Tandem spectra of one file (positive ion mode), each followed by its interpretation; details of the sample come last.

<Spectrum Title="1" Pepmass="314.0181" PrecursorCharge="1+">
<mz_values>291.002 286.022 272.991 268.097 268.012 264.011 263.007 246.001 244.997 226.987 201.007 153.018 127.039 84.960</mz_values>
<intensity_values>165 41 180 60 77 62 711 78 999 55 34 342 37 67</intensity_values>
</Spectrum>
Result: Formula candidates: C8H12NO10S+, score 0.09. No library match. RT 30 s.

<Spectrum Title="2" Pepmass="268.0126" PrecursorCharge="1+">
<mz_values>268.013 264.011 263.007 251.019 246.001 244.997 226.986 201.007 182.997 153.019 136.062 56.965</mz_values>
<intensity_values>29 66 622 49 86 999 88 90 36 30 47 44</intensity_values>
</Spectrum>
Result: Reads as metal adduct ion. RT 30 s.

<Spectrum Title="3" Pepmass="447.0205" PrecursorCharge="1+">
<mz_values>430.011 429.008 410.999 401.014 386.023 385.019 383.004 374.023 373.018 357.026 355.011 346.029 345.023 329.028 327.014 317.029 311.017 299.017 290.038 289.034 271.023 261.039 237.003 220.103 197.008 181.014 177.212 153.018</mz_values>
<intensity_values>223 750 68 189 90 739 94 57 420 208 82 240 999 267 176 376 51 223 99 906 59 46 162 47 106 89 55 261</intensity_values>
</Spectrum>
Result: Precursor loses CH2O2 to 401.014. Formula candidates: C11H17N2O13P2+, score 0.44. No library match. RT 31 s.

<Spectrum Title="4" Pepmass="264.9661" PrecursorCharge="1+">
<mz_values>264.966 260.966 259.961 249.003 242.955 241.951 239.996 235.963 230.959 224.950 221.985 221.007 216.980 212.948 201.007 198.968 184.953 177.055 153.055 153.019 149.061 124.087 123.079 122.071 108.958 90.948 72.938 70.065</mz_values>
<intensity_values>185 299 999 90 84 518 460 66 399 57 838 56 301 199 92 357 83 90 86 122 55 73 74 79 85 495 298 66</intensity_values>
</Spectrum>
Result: Reads as inorganic or metal-containing ion. RT 31 s.

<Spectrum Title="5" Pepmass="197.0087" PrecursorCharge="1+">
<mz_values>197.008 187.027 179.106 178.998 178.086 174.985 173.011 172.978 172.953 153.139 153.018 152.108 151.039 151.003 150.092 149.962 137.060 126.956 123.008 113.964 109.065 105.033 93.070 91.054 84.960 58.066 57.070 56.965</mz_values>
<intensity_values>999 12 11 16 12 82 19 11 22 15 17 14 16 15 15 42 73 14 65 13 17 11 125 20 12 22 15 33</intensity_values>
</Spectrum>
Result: Precursor loses H2O to 178.998, CO2 to 153.018, CH2O2 to 151.003, C2H2O3 to 123.008. No formula scored well. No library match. RT 32 s.

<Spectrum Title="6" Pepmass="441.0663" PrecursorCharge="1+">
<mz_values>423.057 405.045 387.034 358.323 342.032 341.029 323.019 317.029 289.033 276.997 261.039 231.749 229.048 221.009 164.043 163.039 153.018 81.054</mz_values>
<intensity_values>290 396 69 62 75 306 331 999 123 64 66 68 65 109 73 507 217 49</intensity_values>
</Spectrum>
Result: Precursor loses H2O to 423.057, 2 H2O to 405.045. No formula scored well. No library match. RT 32 s.

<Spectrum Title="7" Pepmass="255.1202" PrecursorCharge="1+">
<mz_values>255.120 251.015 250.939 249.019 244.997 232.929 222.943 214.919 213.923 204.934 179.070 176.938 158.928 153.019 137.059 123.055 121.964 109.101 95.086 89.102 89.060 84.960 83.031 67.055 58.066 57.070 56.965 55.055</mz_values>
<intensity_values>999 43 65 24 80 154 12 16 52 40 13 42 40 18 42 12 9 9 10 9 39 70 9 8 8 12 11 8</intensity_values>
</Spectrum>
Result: Reads as inorganic or metal-containing ion. RT 33 s.

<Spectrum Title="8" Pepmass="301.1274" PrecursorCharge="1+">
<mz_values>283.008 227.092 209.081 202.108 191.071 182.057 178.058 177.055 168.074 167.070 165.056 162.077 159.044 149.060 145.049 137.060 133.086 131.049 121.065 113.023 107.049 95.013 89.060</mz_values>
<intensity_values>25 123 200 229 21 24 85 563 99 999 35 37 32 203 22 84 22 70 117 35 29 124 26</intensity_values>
<annotation>"" "C11H15O5+ (loss of C3H6O2)" "C11H13O4+ (loss of C3H8O3)" "" "" "" "" "" "" "C9H11O3+" "" "" "" "C9H9O2+" "" "C8H9O2+" "" "C9H7O+" "C8H9O+" "" "" "C5H3O2+" ""</annotation>
</Spectrum>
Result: Tentative composition C14H21O7+. RT 34 s.
Possible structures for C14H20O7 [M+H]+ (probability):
  0.11 COc1cc(CCC(=O)OCC(O)CO)cc(OC)c1O (in silico)
  0.89 something else

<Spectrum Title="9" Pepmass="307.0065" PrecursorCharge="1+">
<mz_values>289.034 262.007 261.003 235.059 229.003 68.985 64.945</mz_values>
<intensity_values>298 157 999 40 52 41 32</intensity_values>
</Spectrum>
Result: Formula candidates: C14H6ClF2N2O2+, score 0.23. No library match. RT 35 s.

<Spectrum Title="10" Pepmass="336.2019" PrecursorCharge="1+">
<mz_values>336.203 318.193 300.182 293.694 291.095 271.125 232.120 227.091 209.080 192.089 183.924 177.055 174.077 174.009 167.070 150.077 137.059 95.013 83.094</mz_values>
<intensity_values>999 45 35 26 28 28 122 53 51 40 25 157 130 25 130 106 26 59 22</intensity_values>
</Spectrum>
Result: Precursor loses H2O to 318.193, 2 H2O to 300.182. By mass alone: 95.013 C5H3O2+. No formula scored well. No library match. RT 35 s.

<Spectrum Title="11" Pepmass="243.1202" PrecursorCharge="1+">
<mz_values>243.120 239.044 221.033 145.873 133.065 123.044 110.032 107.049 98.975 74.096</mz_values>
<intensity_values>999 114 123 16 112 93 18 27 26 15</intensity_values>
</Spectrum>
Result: Tentative composition C10H20NaO5+. This ion alone may not settle the call. RT 37 s.

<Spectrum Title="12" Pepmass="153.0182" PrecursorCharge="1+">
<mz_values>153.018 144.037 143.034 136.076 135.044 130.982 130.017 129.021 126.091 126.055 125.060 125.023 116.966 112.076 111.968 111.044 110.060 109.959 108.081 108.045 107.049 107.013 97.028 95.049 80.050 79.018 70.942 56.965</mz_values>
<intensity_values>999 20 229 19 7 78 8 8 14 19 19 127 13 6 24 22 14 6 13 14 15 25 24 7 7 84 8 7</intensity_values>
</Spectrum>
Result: Ion formula C7H5O4+; adduct and structure open. RT 38 s.

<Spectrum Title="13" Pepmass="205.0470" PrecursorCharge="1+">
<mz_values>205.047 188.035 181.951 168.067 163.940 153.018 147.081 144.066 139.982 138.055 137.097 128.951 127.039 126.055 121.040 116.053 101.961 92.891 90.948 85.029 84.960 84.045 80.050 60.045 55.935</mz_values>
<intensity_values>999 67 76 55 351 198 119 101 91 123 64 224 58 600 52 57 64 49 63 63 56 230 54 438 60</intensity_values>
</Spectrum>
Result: Ion formula C9H10NaO4+; adduct and structure open. This ion alone may not settle the call. Much of the strong signal is not assigned to this ion. RT 39 s.

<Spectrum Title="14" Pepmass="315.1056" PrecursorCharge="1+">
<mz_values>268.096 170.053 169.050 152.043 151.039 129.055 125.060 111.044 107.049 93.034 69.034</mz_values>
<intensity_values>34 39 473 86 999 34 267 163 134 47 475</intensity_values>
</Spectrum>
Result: By mass alone: 125.060 C7H9O2+, 69.034 C4H5O+. Formula candidates: C14H19O8+, score 0.30. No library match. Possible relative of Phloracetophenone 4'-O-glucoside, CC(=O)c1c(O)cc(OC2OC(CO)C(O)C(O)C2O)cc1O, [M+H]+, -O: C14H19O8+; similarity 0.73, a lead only. RT 50 s.

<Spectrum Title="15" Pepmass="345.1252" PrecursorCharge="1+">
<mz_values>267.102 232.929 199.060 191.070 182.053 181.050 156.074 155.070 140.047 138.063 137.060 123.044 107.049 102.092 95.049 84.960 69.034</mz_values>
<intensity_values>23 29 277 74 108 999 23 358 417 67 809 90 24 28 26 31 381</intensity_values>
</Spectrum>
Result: By mass alone: 155.070 C8H11O3+, 69.034 C4H5O+. No formula scored well. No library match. RT 62 s.

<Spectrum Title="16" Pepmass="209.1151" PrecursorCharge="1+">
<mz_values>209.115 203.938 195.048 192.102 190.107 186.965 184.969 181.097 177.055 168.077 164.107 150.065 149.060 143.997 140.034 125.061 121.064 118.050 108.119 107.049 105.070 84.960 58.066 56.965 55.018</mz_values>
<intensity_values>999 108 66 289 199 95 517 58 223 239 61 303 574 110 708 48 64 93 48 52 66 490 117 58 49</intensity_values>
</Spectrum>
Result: Tentative composition C10H18NaO3+. This ion alone may not settle the call. Much of the strong signal is not assigned to this ion. RT 64 s.

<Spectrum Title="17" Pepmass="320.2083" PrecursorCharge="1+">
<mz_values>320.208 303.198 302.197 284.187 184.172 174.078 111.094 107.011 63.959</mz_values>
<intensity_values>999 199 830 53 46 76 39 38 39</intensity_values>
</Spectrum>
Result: Precursor loses H2O to 302.197. Formula candidates: C15H30NO6+, score 0.23. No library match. RT 72 s.

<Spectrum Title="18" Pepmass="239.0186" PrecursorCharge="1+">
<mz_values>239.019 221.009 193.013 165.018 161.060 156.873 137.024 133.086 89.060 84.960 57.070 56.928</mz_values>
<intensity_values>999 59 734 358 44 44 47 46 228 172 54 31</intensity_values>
<annotation>"precursor" "" "C9H5O5+ (loss of CH2O2)" "C8H5O4+ (loss of C2H2O3)" "" "" "C7H5O3+" "" "" "" "" ""</annotation>
</Spectrum>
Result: C10H7O7+; most likely C10H6O7 as [M+H]+. No structure assigned. RT 81 s.

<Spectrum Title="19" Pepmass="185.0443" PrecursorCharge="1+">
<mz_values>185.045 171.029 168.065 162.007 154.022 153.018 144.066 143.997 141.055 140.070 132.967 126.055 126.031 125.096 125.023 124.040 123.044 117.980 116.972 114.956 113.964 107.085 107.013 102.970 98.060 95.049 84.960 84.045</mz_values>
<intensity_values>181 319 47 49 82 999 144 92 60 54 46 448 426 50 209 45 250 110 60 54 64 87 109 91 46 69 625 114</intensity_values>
<annotation>"precursor" "C7H7O5+ (loss of CH2)" "" "" "" "C7H5O4+ (loss of CH4O)" "" "" "C7H9O3+ (loss of CO2)" "" "" "" "C6H6O3+•" "" "C6H5O3+ (loss of C2H4O2)" "" "C7H7O2+ (loss of CH2O3)" "" "" "" "" "" "" "" "" "C6H7O+ (loss of C2H2O4)" "" ""</annotation>
</Spectrum>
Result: [M+H]+ of C8H8O5; a weak lead is Methylgallate, COC(=O)c1cc(O)c(O)c(O)c1 or something close to it. RT 85 s.
Possible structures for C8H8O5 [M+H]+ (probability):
  0.29 Methylgallate, COC(=O)c1cc(O)c(O)c(O)c1
  0.03 methyl 2-methyl-3-(2-oxo-1,3-dioxol-4-yl)prop-2-enoate, COC(=O)C(C)=Cc1coc(=O)o1
  0.68 something else

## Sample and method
Source: Mus musculus
Instrument: Q Exactive
Preparation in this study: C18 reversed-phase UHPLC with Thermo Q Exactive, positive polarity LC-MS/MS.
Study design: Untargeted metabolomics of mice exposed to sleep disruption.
Strain: C57BL/6N
Method: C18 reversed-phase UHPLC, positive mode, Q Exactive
Treatment: sleep disruption (group not specified)
Project: ONR MouseStudy
